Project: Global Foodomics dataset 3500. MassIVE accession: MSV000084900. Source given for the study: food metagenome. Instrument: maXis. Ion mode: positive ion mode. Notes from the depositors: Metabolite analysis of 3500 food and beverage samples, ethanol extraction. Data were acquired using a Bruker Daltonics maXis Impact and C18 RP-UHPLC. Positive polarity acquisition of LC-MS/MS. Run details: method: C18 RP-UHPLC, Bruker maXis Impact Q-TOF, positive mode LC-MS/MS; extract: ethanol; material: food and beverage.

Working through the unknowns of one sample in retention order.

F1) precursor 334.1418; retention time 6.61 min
105.0325/18[C7H5O+] 149.0598/53[C9H9O2+] 334.1418/100[C19H21NNaO3+ precursor]
Interpretation: Tentatively Piperettine, O=C(C=CC=CC=Cc1ccc2c(c1)OCO2)N1CCCCC1 (C19H21NO3, [M+Na]+). Likely class: Benzodioxoles. This ion alone may not settle the call. Confidence 0.61.

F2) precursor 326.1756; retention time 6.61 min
98.0602/45[C5H8NO+ from *C(=O)N1CCCC1] 99.0642/3 103.0544/21[C8H7+] 124.0757/4[C7H10NO+ from *C=CC(=O)N1CCCC1] 131.0490/100[C9H7O+] 132.0525/8
136.0750/3 137.0835/3 150.0913/33[C9H12NO+ from *C=CC=CC(=O)N1CCCC1] 161.0595/28[C10H9O2+ from *CC=Cc1ccc2c(c1)OCO2] 164.1067/3 165.1148/54[C10H15NO+•]
166.1178/5 326.1751/16[C20H24NO3+ precursor]
Interpretation: [M+H]+ of C20H23NO3, probably O=C(C=CC=CCCC=Cc1ccc2c(c1)OCO2)N1CCCC1. Likely class: Benzodioxoles. Confidence 0.70.
Ranked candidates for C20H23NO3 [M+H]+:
O=C(C=CC=CCCC=Cc1ccc2c(c1)OCO2)N1CCCC1: 70%
other: 30%

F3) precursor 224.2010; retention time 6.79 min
81.0345/18[C5H5O+] 81.0706/13[C6H9+] 95.0496/12[C6H7O+] 98.0602/21[C5H8NO+] 100.1128/8[C6H14N+] 109.0649/7[C7H9O+]
109.1023/11 112.0754/7[C6H10NO+] 123.1172/13[C9H15+] 126.0919/9[C7H12NO+ (C7H14 lost)] 151.1111/16[C10H15O+ (C4H11N lost)] 154.1227/8[C9H16NO+ (C5H10 lost)]
168.1378/47[C10H18NO+ (C4H8 lost)] 224.2007/100[C14H26NO+ precursor]
Interpretation: Probably FA 10:2 amide of isobutylamine, C14H25NO, as [M+H]+. Confidence 0.77.

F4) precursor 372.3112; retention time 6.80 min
85.0294/27[C4H5O2+] 103.0554/13 131.0490/100[C9H7O+] 132.0484/12 135.0448/13[C8H7O2+] 161.0594/82
162.0628/8 167.1306/26 187.0761/8 255.1010/9 313.2382/11[C18H33O4+ (C3H9N lost)] 328.1909/50
329.1924/13 372.3076/28[C21H42NO4+ precursor]
Interpretation: Ion formula probably C21H42NO4+. Confidence 0.52.

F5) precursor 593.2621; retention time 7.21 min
201.0547/2[C12H9O3+] 227.0704/2[C14H11O3+] 286.1435/4[C17H20NO3+] 308.1255/40[C17H19NNaO3+] 309.1288/8 310.1319/1
312.1613/1 326.1361/7[C17H21NNaO4+] 327.1385/2 591.3467/1 593.2626/100[C34H38N2NaO6+ precursor]
Interpretation: Ion formula probably C34H38N2NaO6+. Likely class: Benzodioxoles. Confidence 0.88.

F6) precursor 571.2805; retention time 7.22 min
112.0756/34[C6H10NO+] 166.0861/26[C9H12NO2+] 184.0731/20[C9H12O4+•] 192.1016/34[C11H14NO2+] 201.0543/36[C12H9O3+] 251.1744/17[C14H23N2O2+]
310.1441/37[C19H20NO3+] 336.1583/25[C21H22NO3+] 338.1378/39[C20H20NO4+] 345.1111/19[C22H17O4+] 373.1070/41[C23H17O5+] 458.1947/26[C28H28NO5+]
486.1903/100[C29H28NO6+ (C5H11N lost)] 487.1951/35
Interpretation: [M+H]+ of C34H38N2O6; a weak lead is O=C(C1C=CC(c2ccc3c(c2)OCO3)C(C=Cc2ccc3c(c2)OCO3)C1C(=O)N1CCCCC1)N1CCCCC1 or something close to it. Likely class: Benzodioxoles. Confidence 0.51.
Ranked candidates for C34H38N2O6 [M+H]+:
O=C(C1C=CC(c2ccc3c(c2)OCO3)C(C=Cc2ccc3c(c2)OCO3)C1C(=O)N1CCCCC1)N1CCCCC1: 29%
O=C(C1C=CC(c2ccc3c(c2)OCO3)C(C(=O)N2CCCCC2)C1C=Cc1ccc2c(c1)OCO2)N1CCCCC1: 13%
Pipercyclobutanamide A(rel), O=C(C=CC1C(C=Cc2ccc3c(c2)OCO3)C(C(=O)N2CCCCC2)C1c1ccc2c(c1)OCO2)N1CCCCC1: 5%
O=C(C=CC1C(c2ccc3c(c2)OCO3)C=CC(C(=O)N2CCCCC2)C1c1ccc2c(c1)OCO2)N1CCCCC1: 5%
O=C(C1C(C=Cc2ccc3c(c2)OCO3)C(C=Cc2ccc3c(c2)OCO3)C1C(=O)N1CCCCC1)N1CCCCC1: 3%
other: 45%

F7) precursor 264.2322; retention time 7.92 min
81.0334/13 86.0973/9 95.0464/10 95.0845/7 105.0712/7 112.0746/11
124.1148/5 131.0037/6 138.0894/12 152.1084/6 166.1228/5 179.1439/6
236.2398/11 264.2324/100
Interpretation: The ion is C17H30NO+. A better scan would help confirm this.

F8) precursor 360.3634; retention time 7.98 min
117.0698/5[C9H9+] 119.0851/100[C9H11+] 120.0884/13 240.2691/23[C16H34N+] 360.3621/11[C25H46N+ precursor]
Interpretation: The ion is C25H46N+. Likely class: Benzene and substituted derivatives. A better scan would help confirm this. Confidence 0.91.
